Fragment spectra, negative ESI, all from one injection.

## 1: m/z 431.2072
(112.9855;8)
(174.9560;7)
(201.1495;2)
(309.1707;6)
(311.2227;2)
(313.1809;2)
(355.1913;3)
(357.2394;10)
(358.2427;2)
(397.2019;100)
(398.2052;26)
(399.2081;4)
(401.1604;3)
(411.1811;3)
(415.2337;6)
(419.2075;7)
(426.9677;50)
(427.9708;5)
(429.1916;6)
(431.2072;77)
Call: Best ion formula, uncertain: C24H31O7-.

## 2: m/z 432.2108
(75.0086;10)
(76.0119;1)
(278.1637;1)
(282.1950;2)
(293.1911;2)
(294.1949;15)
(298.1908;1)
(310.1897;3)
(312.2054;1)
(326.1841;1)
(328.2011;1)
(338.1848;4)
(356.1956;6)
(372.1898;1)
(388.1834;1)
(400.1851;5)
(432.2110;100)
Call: Composition C24H31O7-; not identified further. The selected precursor is its M+1 isotope peak.

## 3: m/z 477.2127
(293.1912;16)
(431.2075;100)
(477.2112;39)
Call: Composition C25H33O9-; not identified further. Estimated probability 0.99.
Peak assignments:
  477.2112: C25H33O9- precursor
  431.2075: C24H31O7- loss of CH2O2
  293.1912: C21H25O- loss of C4H8O8

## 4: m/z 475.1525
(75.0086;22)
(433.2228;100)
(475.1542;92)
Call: Composition C25H28ClO7-; not identified further. This ion alone may not settle the call.

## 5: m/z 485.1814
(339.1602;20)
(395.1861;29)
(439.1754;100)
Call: Composition C26H29O9-; not identified further. Estimated probability 1.00.
Peak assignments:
  439.1754: C25H27O7- loss of CH2O2
  395.1861: C24H27O5- loss of C2H2O4
  339.1602: C21H23O4- loss of C5H6O5

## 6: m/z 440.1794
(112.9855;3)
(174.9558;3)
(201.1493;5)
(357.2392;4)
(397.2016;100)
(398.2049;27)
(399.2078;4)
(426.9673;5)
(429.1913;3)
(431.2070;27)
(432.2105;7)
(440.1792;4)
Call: Composition C25H27O7-; not identified further. The selected precursor is its M+1 isotope peak.

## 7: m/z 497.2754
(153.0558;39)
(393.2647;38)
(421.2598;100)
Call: Best ion formula, uncertain: C26H41O9-. Estimated probability 0.85.
Peak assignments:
  421.2598: C24H37O6- loss of C2H4O3
  393.2647: C23H37O5- loss of C3H4O4
  153.0558: C8H9O3-

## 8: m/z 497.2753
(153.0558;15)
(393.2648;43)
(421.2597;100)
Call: Best ion formula, uncertain: C26H41O9-. Estimated probability 0.85.
Peak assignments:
  421.2597: C24H37O6- loss of C2H4O3
  393.2648: C23H37O5- loss of C3H4O4
  153.0558: C8H9O3-

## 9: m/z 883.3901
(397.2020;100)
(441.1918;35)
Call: Best ion formula, uncertain: C50H59O14-. Estimated probability 0.76.
Peak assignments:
  441.1918: C25H29O7-
  397.2020: C24H29O5-

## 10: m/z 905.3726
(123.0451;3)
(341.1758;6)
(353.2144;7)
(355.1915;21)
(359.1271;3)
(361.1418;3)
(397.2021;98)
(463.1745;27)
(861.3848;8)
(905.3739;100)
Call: Best ion formula, uncertain: C50H58NaO14-. This ion alone may not settle the call. Estimated probability 0.73.
Peak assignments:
  905.3739: C50H58NaO14- precursor
  861.3848: C49H58NaO12- loss of CO2
  463.1745: C25H28NaO7-
  397.2021: C24H29O5-
  355.1915: C22H27O4-
  341.1758: C21H25O4-

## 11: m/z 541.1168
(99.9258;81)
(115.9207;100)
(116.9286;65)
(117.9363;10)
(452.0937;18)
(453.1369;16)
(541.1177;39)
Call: Reads as inorganic or metal-containing ion. Estimated probability 0.80.

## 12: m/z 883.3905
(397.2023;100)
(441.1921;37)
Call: Best ion formula, uncertain: C50H59O14-. Estimated probability 0.76.
Peak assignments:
  441.1921: C25H29O7-
  397.2023: C24H29O5-

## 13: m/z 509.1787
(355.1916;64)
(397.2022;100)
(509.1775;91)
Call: Likely formula C25H30O7 ([M-H+HCOONa]-, ion C26H30NaO9-). This ion alone may not settle the call. Estimated probability 0.79.
Peak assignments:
  509.1775: C26H30NaO9- precursor
  397.2022: C24H29O5- loss of C2HNaO4
  355.1916: C22H27O4- loss of C4H3NaO5

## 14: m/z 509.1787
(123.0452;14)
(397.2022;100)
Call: Likely formula C25H30O7 ([M-H+HCOONa]-, ion C26H30NaO9-). This ion alone may not settle the call. Estimated probability 0.82.
Peak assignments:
  397.2022: C24H29O5- loss of C2HNaO4
  123.0452: C7H7O2-

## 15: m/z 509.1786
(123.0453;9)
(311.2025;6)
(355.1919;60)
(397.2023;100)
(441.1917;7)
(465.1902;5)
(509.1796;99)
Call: Likely formula C25H30O7 ([M-H+HCOONa]-, ion C26H30NaO9-). This ion alone may not settle the call. Estimated probability 0.70.
Peak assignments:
  509.1796: C26H30NaO9- precursor
  465.1902: C25H30NaO7- loss of CO2
  441.1917: C25H29O7- loss of CHNaO2
  397.2023: C24H29O5- loss of C2HNaO4
  355.1919: C22H27O4- loss of C4H3NaO5
  311.2025: C21H27O2- loss of C5H3NaO7
  123.0453: C7H7O2-
